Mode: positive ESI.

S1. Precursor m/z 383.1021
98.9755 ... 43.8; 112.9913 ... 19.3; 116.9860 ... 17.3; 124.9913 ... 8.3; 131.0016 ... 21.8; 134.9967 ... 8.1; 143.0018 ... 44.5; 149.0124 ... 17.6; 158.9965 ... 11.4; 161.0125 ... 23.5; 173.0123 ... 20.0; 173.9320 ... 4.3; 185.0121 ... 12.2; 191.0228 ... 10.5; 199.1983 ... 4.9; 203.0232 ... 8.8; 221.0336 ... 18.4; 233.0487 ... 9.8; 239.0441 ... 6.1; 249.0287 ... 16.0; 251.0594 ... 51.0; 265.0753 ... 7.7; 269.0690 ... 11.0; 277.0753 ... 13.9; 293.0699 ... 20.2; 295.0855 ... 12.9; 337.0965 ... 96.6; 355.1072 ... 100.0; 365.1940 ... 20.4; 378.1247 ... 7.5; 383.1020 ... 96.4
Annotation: Mass differences fit CO to 355.1072, CH2O2 to 337.0965, C5H8O4 to 251.0594. Formula candidates: C15H19N4O6S+ (score 0.50, explains 91%). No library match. Eluted at 2.8 min.

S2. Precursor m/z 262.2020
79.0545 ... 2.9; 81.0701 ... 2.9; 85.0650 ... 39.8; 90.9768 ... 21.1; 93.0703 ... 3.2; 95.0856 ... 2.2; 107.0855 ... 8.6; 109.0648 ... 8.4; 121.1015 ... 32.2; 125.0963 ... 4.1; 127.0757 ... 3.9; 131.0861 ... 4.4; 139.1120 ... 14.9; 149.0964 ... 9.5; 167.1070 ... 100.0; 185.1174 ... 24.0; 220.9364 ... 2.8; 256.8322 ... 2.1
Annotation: Ion C13H28NO4+, likely [M+NH4]+ of C13H24O4; structure open. (p = 0.86). Eluted at 2.5 min.

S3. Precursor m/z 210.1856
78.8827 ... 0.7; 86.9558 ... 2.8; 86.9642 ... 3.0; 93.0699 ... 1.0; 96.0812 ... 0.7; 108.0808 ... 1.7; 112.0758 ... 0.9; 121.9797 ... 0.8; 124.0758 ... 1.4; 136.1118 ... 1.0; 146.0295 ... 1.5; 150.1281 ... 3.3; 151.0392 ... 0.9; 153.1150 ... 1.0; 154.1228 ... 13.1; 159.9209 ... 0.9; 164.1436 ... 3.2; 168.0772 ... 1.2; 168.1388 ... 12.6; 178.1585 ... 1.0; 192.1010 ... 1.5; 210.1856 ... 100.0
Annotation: Mass differences fit C3H6 to 168.1388, C2H6O to 164.1436, C4H8 to 154.1228. Ion C13H24NO+, likely [M+H]+ of C13H23NO; structure open. (p = 0.84). Eluted at 3.4 min.

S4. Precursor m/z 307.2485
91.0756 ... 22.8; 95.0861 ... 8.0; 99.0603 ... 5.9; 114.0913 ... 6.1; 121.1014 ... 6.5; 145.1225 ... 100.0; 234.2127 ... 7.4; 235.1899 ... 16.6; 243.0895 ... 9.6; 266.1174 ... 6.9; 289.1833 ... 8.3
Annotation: Ion C16H35O5+, likely [M+H]+ of C16H34O5; structure open. (p = 0.75). Eluted at 3.1 min.
Possible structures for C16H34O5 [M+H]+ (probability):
- 4-[4-[4-(4-hydroxybutoxy)butoxy]butoxy]butan-1-ol, OCCCCOCCCCOCCCCOCCCCO, p=13%
- other, p=87%

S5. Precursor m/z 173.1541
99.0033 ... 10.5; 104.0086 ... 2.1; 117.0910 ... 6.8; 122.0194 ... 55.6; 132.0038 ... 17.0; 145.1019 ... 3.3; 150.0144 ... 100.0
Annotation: Ion C10H21O2+, likely [M+H]+ of C10H20O2; structure open. Some main peaks are unassigned, so the spectrum may be mixed. Eluted at 3.7 min.

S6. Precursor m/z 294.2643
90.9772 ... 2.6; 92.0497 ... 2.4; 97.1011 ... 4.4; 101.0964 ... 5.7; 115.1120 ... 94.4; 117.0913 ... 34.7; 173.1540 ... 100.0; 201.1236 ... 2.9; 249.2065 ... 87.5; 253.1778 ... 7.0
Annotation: Mass differences fit C2H7N to 249.2065. Ion C15H36NO4+, likely [M+NH4]+ of C15H32O4; structure open. (p = 0.88). Eluted at 3.8 min.
Possible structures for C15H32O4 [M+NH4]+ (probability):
- 1-[2-[2-(2-ethoxypropoxy)propoxy]propoxy]butane, CCCCOCC(C)OCC(C)OCC(C)OCC, p=11%
- other, p=89%

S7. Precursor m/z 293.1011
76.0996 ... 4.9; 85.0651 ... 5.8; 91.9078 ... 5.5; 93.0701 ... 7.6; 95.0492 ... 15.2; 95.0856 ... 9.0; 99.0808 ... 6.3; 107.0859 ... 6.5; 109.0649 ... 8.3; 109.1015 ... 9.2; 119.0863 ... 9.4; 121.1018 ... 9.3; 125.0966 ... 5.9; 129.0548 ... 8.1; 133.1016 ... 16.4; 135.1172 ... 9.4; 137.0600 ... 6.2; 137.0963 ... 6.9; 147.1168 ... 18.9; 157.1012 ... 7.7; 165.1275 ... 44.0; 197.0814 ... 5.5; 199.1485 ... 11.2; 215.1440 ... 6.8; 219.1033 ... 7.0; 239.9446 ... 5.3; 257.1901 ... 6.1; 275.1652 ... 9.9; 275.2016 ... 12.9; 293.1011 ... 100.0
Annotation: By mass alone: 165.1275 C11H17O+, 147.1168 C11H15+, 135.1172 C10H15+, 133.1016 C10H13+, 121.1018 C9H13+, 119.0863 C9H11+, 109.1015 C8H13+, 95.0492 C6H7O+. Formula candidates: C15H17O6+ (score 0.23, explains 77%). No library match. Eluted at 3.9 min.

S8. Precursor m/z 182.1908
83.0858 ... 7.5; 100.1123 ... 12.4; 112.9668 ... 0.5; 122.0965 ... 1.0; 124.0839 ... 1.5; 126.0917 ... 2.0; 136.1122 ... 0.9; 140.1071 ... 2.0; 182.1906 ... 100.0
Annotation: By mass alone: 100.1123 C6H14N+, 83.0858 C6H11+. Formula candidates: C12H24N+ (score 0.71, explains 48%). The first would be C12H23N as [M+H]+. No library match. Eluted at 2.7 min.

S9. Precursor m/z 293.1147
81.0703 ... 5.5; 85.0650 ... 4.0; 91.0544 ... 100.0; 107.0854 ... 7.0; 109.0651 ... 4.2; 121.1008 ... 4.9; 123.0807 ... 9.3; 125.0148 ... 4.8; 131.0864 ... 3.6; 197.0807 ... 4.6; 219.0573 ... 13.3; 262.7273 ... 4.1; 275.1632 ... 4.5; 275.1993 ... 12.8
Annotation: By mass alone: 123.0807 C8H11O+, 107.0854 C8H11+, 91.0544 C7H7+, 81.0703 C6H9+. Possible markers: 91.0544 (benzyl or tropylium). Formula candidates: C12H22O6P+ (score 0.60, explains 82%). The first would be C12H21O6P as [M+H]+. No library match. Eluted at 3.9 min.

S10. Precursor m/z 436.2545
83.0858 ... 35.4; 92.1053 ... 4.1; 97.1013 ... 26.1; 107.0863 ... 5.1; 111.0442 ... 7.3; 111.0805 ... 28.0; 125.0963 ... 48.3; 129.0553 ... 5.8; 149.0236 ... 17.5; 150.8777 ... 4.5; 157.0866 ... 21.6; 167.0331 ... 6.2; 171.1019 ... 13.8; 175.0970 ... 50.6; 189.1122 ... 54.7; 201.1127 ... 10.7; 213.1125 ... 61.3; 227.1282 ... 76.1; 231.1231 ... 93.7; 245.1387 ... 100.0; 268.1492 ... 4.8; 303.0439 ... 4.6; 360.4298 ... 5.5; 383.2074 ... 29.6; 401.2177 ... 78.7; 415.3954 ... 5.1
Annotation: Mass differences fit H2O + NH3 to 401.2177. Ion formula probably C20H38NO9+. Eluted at 3.6 min.

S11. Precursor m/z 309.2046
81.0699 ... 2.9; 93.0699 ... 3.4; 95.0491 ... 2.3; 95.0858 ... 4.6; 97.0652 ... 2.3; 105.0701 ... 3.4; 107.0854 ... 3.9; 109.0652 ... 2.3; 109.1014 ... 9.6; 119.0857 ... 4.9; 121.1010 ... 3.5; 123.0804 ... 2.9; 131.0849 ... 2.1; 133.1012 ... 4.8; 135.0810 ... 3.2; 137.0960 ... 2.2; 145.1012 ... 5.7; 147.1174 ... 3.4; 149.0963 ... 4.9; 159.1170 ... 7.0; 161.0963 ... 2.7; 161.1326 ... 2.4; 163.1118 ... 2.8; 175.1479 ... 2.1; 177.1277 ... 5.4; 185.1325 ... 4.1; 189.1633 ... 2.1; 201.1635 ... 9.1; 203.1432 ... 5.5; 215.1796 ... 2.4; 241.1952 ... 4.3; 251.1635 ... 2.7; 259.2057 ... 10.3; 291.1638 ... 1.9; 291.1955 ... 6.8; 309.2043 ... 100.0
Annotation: By mass alone: 159.1170 C12H15+, 149.0963 C10H13O+, 145.1012 C11H13+, 133.1012 C10H13+, 119.0857 C9H11+, 109.1014 C8H13+, 107.0854 C8H11+, 95.0858 C7H11+. No formula scored well. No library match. Eluted at 4.0 min.

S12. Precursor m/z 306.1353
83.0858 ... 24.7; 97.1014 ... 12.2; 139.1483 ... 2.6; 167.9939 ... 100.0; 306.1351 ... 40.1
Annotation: Ion formula probably C17H24NS2+. (p = 0.51). Eluted at 3.7 min.

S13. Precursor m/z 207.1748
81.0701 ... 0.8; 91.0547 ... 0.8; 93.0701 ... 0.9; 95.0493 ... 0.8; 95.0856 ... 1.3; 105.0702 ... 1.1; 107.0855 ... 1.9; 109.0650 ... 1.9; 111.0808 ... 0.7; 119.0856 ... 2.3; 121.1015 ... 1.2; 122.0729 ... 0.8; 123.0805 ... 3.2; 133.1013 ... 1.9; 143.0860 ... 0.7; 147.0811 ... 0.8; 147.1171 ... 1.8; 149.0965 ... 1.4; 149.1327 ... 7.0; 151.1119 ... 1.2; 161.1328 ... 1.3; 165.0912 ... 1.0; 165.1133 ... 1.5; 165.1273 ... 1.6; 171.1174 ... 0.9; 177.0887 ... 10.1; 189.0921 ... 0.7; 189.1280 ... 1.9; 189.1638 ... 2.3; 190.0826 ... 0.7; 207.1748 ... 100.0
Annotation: Mass differences fit H2O to 189.1638, C3H6 to 165.1273, C2H6O to 161.1328, C4H8 to 151.1119. Ion C14H23O+, likely [M+H]+ of C14H22O; structure open. (p = 0.85). Eluted at 3.5 min.
Possible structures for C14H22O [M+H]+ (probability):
- alpha-Irone, CC(=O)C=CC1C(C)=CCC(C)C1(C)C, p=41%
- 1,1,2,3,3-pentamethyl-2,4,6,7-tetrahydroinden-5-one, CC1C(C)(C)C2=C(CC(=O)CC2)C1(C)C, p=7%
- tetradeca-3,5,7-trien-2-one, CCCCCCC=CC=CC=CC(C)=O, p=4%
- other, p=48%

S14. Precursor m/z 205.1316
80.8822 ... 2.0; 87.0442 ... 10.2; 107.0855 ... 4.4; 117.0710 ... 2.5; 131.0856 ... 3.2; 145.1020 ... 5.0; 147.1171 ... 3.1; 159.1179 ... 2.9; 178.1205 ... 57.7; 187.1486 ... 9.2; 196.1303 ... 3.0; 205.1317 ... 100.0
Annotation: Mass differences fit HCN to 178.1205. Ion C10H18N2NaO+, likely [M+Na]+ of C10H18N2O; structure open. Another ion of the same compound would help confirm this. (p = 0.88). Eluted at 3.1 min.

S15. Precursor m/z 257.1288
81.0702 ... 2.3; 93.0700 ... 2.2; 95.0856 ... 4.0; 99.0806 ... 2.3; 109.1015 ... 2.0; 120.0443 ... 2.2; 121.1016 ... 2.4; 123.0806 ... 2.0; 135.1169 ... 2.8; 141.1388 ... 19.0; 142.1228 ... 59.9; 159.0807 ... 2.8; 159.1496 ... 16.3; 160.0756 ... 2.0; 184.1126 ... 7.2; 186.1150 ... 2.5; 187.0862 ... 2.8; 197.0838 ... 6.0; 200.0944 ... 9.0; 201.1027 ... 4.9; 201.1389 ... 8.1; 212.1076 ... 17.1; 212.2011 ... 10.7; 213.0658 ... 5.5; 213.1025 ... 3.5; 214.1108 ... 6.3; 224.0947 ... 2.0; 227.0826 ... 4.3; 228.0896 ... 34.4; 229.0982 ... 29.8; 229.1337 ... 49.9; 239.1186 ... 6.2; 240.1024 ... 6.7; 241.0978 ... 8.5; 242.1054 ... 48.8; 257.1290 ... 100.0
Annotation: Mass differences fit NH3 to 240.1024, CO to 229.1337, C2H4 to 229.0982, CH3NO to 212.1076. Ion formula C15H17N2O2+; adduct and structure open. (p = 1.00). Eluted at 3.6 min.

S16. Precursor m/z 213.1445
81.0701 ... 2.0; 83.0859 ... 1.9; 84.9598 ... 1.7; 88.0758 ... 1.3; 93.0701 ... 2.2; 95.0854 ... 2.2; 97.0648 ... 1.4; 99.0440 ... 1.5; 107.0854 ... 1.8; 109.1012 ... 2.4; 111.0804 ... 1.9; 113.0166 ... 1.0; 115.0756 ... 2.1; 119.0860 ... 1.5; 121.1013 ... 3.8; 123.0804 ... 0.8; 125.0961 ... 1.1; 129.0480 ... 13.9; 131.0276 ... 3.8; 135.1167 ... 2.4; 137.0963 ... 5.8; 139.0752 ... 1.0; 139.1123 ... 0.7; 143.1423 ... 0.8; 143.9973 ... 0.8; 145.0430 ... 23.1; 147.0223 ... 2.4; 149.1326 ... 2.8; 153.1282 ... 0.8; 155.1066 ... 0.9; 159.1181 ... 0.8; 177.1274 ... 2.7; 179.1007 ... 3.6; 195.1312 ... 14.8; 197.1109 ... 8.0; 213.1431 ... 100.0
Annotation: No formula scored well. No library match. Eluted at 3.1 min.

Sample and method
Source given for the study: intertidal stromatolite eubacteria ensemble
MS platform: Q Exactive
Preparation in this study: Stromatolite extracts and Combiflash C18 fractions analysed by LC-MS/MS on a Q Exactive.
Setting: intertidal pool
Study: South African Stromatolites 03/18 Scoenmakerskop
